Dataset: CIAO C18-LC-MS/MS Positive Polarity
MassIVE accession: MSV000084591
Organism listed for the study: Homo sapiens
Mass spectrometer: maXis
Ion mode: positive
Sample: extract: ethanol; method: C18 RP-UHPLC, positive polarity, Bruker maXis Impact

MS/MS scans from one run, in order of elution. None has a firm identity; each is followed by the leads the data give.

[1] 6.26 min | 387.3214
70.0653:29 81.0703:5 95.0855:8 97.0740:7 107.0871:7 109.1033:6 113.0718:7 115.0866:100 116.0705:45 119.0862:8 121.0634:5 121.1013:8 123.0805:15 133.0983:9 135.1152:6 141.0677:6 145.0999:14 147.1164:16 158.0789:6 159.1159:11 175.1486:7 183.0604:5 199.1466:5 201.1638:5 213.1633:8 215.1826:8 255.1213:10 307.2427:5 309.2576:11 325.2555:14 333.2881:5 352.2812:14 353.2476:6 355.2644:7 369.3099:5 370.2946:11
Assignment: [M+H]+ of C21H42N2O4; a weak lead is 3-hydroxyhexadecanoyl ornithine, CCCCCCCCCCCCCC(O)CC(=O)NC(CCCN)C(=O)O or something close to it. Likely class: Carboxylic acids and derivatives. (p = 0.55).
Peaks:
- 70.0653 = C4H8N+
- 81.0703 = C6H9+
- 95.0855 = C7H11+
- 113.0718 = C5H9N2O+
- 115.0866 = C5H11N2O+
- 116.0705 = C5H10NO2+
- 119.0862 = C9H11+
- 133.0983 = C5H13N2O2+
- 147.1164 = C11H15+
- 159.1159 = C12H15+
- 175.1486 = C13H19+
- 201.1638 = C15H21+ loss of C6H22N2O4
- 369.3099 = C21H41N2O3+ loss of H2O
- 370.2946 = C21H40NO4+ loss of NH3
Chance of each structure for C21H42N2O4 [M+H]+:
- 3-hydroxyhexadecanoyl ornithine, CCCCCCCCCCCCCC(O)CC(=O)NC(CCCN)C(=O)O: 55%
- other: 45%

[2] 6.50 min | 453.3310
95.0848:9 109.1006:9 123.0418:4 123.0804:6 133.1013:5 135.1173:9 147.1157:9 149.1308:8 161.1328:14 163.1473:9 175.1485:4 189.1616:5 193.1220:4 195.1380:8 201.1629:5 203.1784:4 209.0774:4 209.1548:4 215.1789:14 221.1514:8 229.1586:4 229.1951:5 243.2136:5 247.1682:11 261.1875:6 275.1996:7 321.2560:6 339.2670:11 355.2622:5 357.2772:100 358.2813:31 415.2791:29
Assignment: Candidate ion formulas, none certain: C25H45N2O5+ (73% of fragment height). Fragments with one fitting formula: 161.1328 C12H17+, 135.1173 C10H15+, 109.1006 C8H13+.

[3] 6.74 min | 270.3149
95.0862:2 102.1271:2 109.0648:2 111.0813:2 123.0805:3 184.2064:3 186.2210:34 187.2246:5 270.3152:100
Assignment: Ion formula C18H40N+; adduct and structure open. Likely class: Organonitrogen compounds. A better scan would help confirm this. (p = 0.97).
Peaks:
- 102.1271 = C6H16N+ loss of C12H24
- 184.2064 = C12H26N+ loss of C6H14
- 186.2210 = C12H28N+ loss of C6H12
- 270.3152 = precursor

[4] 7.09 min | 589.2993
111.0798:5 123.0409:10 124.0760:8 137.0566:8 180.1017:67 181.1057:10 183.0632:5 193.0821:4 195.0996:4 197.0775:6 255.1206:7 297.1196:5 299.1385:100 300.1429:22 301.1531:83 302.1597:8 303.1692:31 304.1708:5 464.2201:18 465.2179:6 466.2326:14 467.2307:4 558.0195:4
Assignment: [M+H]+ of C33H40N4O6; a weak lead is C=CC1=C(C)C(Cc2[nH]c(Cc3[nH]c(C=C4NC(=O)C(C)=C4CC)c(C)c3CCC(=O)O)c(CCC(=O)O)c2C)NC1=O or something close to it. Likely class: Tetrapyrroles and derivatives. (p = 0.50).
Peaks:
- 111.0798 = C7H11O+
- 124.0760 = C7H10NO+
- 180.1017 = C10H14NO2+
- 193.0821 = C6H13N2O5+
- 197.0775 = C5H13N2O6+
- 297.1196 = C12H17N4O5+
- 299.1385 = C17H19N2O3+
- 301.1531 = C17H21N2O3+
- 302.1597 = C14H24NO6+
- 303.1692 = C17H23N2O3+
- 465.2179 = C30H29N2O3+ loss of C3H12N2O3
- 466.2326 = C26H32N3O5+ loss of C7H9NO

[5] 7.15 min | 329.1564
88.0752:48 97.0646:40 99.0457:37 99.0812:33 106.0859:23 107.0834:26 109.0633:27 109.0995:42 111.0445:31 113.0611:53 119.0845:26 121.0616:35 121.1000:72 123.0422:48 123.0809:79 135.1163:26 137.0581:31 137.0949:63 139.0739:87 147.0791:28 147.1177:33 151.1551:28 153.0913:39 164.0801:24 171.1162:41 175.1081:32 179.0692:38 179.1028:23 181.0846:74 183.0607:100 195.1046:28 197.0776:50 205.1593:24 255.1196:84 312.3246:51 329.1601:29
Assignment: Fragments with one fitting formula: 147.1177 C11H15+, 135.1163 C10H15+, 111.0445 C6H7O2+, 106.0859 C4H12NO2+, 99.0812 C6H11O+, 88.0752 C4H10NO+.

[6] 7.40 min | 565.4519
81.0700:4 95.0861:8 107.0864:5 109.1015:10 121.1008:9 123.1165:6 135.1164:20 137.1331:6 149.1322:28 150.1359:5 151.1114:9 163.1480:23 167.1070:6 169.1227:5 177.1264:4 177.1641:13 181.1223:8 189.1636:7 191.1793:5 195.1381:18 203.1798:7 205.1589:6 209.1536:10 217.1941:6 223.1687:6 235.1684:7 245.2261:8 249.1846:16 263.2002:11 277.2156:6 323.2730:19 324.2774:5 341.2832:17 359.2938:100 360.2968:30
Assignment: Fragments with one fitting formula: 163.1480 C12H19+, 149.1322 C11H17+, 137.1331 C10H17+, 135.1164 C10H15+, 123.1165 C9H15+, 109.1015 C8H13+, 107.0864 C8H11+, 95.0861 C7H11+.

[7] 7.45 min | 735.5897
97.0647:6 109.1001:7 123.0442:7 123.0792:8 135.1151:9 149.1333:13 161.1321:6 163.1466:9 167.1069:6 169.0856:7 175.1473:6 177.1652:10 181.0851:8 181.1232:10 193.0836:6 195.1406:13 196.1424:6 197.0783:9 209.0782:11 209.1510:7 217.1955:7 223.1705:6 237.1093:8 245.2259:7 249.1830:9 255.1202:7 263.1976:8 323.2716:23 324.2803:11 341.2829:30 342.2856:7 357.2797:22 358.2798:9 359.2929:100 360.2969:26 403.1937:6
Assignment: Ion formula probably C48H79O5+. (p = 0.58).
Peaks:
- 97.0647 = C6H9O+
- 149.1333 = C11H17+
- 161.1321 = C12H17+
- 167.1069 = C10H15O2+
- 169.0856 = C9H13O3+
- 175.1473 = C13H19+
- 181.0851 = C10H13O3+
- 181.1232 = C11H17O2+
- 217.1955 = C16H25+
- 223.1705 = C14H23O2+
- 245.2259 = C18H29+
- 323.2716 = C24H35+
- 324.2803 = C24H36+•
- 341.2829 = C24H37O+
- 357.2797 = C24H37O2+
- 359.2929 = C24H39O2+
Chance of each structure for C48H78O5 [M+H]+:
- CC(CCC(=O)OC1CCC2(C)C(CCC3C2CCC2(C)C(C(C)CCC(=O)O)CCC32)C1)C1CCC2C3CCC4CC(O)CCC4(C)C3CCC12C: 41%
- other: 59%

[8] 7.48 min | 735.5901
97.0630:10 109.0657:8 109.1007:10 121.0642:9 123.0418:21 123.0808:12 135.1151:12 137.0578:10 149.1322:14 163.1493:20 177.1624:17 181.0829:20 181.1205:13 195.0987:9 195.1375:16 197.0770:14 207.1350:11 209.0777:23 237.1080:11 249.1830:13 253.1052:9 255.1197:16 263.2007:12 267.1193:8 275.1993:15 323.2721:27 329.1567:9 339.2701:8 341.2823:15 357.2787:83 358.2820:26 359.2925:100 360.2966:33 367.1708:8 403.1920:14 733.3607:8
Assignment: Ion formula probably C48H79O5+. (p = 0.58).
Peaks:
- 109.0657 = C7H9O+
- 109.1007 = C8H13+
- 121.0642 = C8H9O+
- 149.1322 = C11H17+
- 163.1493 = C12H19+
- 195.1375 = C12H19O2+
- 263.2007 = C17H27O2+
- 275.1993 = C18H27O2+
- 323.2721 = C24H35+
- 339.2701 = C24H35O+
- 341.2823 = C24H37O+
- 357.2787 = C24H37O2+
- 359.2925 = C24H39O2+
Chance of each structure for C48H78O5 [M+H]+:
- CC(CCC(=O)OC1CCC2(C)C(CCC3C2CCC2(C)C(C(C)CCC(=O)O)CCC32)C1)C1CCC2C3CCC4CC(O)CCC4(C)C3CCC12C: 41%
- other: 59%

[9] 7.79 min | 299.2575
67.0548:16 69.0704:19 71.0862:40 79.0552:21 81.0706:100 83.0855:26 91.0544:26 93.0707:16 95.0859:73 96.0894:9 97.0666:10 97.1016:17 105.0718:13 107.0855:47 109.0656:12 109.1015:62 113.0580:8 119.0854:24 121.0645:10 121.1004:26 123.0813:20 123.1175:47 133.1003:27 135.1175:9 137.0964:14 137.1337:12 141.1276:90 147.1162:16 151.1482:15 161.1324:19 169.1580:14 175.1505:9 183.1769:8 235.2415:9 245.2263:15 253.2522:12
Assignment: [M+H]+ of C18H34O3; best candidate, uncertain: 10-Oxooctadecanoic acid, CCCCCCCCC(=O)CCCCCCCCC(=O)O. (p = 0.65).
Peaks:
- 67.0548 = C5H7+
- 69.0704 = C5H9+
- 71.0862 = C5H11+
- 79.0552 = C6H7+
- 81.0706 = C6H9+
- 83.0855 = C6H11+
- 91.0544 = C7H7+
- 93.0707 = C7H9+
- 95.0859 = C7H11+
- 97.1016 = C7H13+
- 107.0855 = C8H11+ loss of C10H24O3
- 109.0656 = C7H9O+ loss of C11H26O2
- 109.1015 = C8H13+ loss of C10H22O3
- 119.0854 = C9H11+ loss of C9H24O3
- 121.0645 = C8H9O+ loss of C10H26O2
- 123.1175 = C9H15+ loss of C9H20O3
- 133.1003 = C10H13+ loss of C8H22O3
- 135.1175 = C10H15+ loss of C8H20O3
- 137.0964 = C9H13O+ loss of C9H22O2
- 141.1276 = C9H17O+ loss of C9H18O2
- 147.1162 = C11H15+ loss of C7H20O3
- 151.1482 = C11H19+ loss of C7H16O3
- 161.1324 = C12H17+ loss of C6H18O3
- 169.1580 = C11H21O+ loss of C7H14O2
- 235.2415 = C17H31+ loss of CH2O2 + H2O
- 245.2263 = C18H29+ loss of 3 H2O
- 253.2522 = C17H33O+ loss of CH2O2
Chance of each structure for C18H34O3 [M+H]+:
- 10-Oxooctadecanoic acid, CCCCCCCCC(=O)CCCCCCCCC(=O)O: 65%
- other: 35%

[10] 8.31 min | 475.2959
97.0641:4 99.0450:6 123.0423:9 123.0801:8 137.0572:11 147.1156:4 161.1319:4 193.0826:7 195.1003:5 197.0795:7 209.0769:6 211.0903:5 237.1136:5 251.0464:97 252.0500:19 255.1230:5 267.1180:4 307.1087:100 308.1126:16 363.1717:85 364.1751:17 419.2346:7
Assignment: [M+H]+ of C28H43O4P; best candidate, uncertain: bis(2,4-ditert-butylphenyl) hydrogen phosphate, CC(C)(C)c1ccc(OP(=O)(O)Oc2ccc(C(C)(C)C)cc2C(C)(C)C)c(C(C)(C)C)c1. (p = 0.68).
Peaks:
- 97.0641 = C6H9O+
- 161.1319 = C12H17+
- 251.0464 = C12H12O4P+
- 307.1087 = C16H20O4P+ loss of C12H24
- 363.1717 = C20H28O4P+ loss of C8H16
- 419.2346 = C24H36O4P+ loss of C4H8
Chance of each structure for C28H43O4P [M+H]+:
- bis(2,4-ditert-butylphenyl) hydrogen phosphate, CC(C)(C)c1ccc(OP(=O)(O)Oc2ccc(C(C)(C)C)cc2C(C)(C)C)c(C(C)(C)C)c1: 68%
- other: 32%

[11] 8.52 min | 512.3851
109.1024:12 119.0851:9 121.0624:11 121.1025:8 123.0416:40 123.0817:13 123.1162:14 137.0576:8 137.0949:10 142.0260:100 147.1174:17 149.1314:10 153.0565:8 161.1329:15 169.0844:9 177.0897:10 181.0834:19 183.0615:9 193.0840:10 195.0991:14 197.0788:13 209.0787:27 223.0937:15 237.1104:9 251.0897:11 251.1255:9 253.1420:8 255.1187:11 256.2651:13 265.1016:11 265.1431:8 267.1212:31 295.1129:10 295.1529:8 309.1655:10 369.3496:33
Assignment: Ion formula probably C29H55NO4P+.

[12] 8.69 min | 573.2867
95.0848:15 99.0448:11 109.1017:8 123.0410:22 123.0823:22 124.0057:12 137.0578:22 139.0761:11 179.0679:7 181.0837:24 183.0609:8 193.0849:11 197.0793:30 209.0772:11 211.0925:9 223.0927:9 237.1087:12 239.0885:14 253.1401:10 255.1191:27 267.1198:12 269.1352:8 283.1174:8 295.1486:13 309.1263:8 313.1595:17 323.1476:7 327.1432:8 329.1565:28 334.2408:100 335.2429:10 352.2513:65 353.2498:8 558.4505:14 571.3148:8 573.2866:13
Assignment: Fragments with one fitting formula: 109.1017 C8H13+, 99.0448 C5H7O2+.

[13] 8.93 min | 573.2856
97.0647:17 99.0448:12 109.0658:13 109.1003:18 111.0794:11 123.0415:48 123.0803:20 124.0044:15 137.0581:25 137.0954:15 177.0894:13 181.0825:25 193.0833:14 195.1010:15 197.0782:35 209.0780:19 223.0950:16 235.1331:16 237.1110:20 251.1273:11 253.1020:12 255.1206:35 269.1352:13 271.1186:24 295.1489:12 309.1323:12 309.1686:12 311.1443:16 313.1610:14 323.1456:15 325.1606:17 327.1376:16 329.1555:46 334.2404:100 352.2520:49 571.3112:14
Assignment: Fragments with one fitting formula: 109.0658 C7H9O+, 99.0448 C5H7O2+.

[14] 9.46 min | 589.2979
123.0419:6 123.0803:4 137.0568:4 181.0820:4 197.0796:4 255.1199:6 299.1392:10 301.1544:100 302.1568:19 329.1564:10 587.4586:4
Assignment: Ion formula probably C33H41N4O6+. A better scan would help confirm this. (p = 0.73).
Peaks:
- 181.0820 = C5H13N2O5+
- 299.1392 = C17H19N2O3+
- 301.1544 = C17H21N2O3+
Chance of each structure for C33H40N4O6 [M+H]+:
- CCC1=C(C)C(=Cc2[nH]c(Cc3[nH]c(C=C4NC(=O)C(CC)=C4C)c(C)c3CCC(=O)O)c(CCC(=O)O)c2C)NC1=O: 16%
- CCC1=C(C)C(=Cc2[nH]c(Cc3[nH]c(C=C4NC(=O)C(C)=C4CC)c(C)c3CCC(=O)O)c(CCC(=O)O)c2C)NC1=O: 12%
- CCC1=C(C)C(=O)N=C1Cc1[nH]c(Cc2[nH]c(CC3=NC(=O)C(C)=C3CC)c(C)c2CCC(=O)O)c(CCC(=O)O)c1C: 4%
- other: 68%

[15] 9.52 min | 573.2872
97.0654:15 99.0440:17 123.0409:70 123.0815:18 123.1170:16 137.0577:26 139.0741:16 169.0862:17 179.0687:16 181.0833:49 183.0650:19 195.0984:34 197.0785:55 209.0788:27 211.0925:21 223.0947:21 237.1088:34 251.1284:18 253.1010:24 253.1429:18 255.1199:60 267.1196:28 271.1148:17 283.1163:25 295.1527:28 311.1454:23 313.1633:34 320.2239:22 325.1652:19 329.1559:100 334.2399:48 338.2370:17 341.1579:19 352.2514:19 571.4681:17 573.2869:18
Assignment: Fragments with one fitting formula: 123.1170 C9H15+, 97.0654 C6H9O+.

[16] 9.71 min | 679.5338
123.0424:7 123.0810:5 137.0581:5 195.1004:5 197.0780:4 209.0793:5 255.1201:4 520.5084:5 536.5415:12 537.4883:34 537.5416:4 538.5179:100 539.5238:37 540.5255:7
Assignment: A weak lead: PE-Cer 34:0;O3, C36H75N2O7P, [M+H]+. A better scan would help confirm this. (p = 0.57).
Peaks:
- 195.1004 = C11H15O3+
- 520.5084 = C34H66NO2+ loss of C2H10NO5P
- 536.5415 = C35H70NO2+ loss of CH6NO5P
- 538.5179 = C34H68NO3+ loss of C2H8NO4P
